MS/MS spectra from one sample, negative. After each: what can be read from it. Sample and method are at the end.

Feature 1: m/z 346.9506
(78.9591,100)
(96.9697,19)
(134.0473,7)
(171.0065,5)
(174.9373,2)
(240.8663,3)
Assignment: Likely inorganic or metal-containing ion. Confidence 0.80. The spectrum may be mixed. Observed at 462 s. CE 77.

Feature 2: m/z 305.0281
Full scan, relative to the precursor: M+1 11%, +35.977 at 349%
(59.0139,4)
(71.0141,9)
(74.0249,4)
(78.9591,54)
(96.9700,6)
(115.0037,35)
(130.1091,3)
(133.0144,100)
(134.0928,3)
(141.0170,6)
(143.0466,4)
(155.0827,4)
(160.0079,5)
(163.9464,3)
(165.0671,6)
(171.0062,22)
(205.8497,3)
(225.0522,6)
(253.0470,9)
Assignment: Ion formula probably C7H14O11P-. Confidence 0.50. Observed at 462 s. CE 77.
Annotated peaks: 71.0141: C3H3O2- | 78.9591: O3P- | 96.9700: H2O4P- | 115.0037: C4H3O4- (C3H11O7P lost) | 133.0144: C4H5O5- (C3H9O6P lost) | 171.0062: C3H8O6P- (C4H6O5 lost)

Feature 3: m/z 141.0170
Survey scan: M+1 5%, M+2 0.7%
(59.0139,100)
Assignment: Likely formula C4H8O4 ([M+Na-2H]-, ion C4H6NaO4-). This ion alone may not settle the call. Confidence 0.93. Observed at 470 s. CE 77.
Annotated peaks: 59.0139: C2H3O2- (C2H3NaO2 lost)

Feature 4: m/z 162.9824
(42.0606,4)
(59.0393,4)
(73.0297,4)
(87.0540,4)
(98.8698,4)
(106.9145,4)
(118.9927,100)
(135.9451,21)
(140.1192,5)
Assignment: [M-H]- of C3HF5O2, probably PFPrA, O=C(O)C(F)(F)C(F)(F)F. Confidence 0.77. Observed at 581 s. CE 77.
Chance of each structure for C3HF5O2 [M-H]-: PFPrA, O=C(O)C(F)(F)C(F)(F)F 0.77 | other 0.23
Annotated peaks: 118.9927: C2F5- (CO2 lost)

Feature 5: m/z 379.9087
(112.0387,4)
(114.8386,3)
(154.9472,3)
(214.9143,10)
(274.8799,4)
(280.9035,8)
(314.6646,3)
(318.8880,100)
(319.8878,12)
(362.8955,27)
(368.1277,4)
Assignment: Likely inorganic or metal-containing ion. Confidence 0.80. Observed at 610 s. CE 77.

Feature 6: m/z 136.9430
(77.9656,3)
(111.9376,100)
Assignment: Likely inorganic or metal-containing ion. Confidence 0.80. The spectrum may be mixed. Observed at 629 s. CE 77.

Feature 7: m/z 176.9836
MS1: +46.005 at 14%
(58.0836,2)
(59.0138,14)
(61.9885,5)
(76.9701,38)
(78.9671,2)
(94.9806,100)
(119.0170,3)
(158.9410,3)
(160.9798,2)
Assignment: Likely inorganic or metal-containing ion. Confidence 0.80. Observed at 675 s. CE 77.

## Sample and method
Species: Mus musculus
Mass spectrometer: Thermo orbitrap exploris 240
Study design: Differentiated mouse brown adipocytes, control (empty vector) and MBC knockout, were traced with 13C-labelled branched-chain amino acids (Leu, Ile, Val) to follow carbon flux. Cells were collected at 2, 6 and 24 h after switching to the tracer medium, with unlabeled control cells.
Preparation in this study: Cells extracted with cold methanol containing D8-Phe, chloroform/water partition, 10-kDa filtration of aqueous phase; HILIC (BEH Amide) Vanquish coupled to Orbitrap Exploris 240, negative mode.
Treatment: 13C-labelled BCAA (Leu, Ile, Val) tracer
Genotype: control (empty vector)
Time: 6 h
Material: differentiated brown adipocytes
Dataset: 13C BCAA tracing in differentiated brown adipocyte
